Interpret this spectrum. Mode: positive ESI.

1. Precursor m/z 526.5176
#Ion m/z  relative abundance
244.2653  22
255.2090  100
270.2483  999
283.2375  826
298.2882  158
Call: Tentative composition C33H68NO3+. Much of the strong signal is not assigned to this ion. Observed at 1367 s.

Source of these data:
Source: Homo sapiens
Preparation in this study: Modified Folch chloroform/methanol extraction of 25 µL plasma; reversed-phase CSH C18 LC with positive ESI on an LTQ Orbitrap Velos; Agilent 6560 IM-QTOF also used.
Extract: modified Folch chloroform/methanol
Method: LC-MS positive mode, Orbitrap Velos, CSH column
Material: plasma
Dataset: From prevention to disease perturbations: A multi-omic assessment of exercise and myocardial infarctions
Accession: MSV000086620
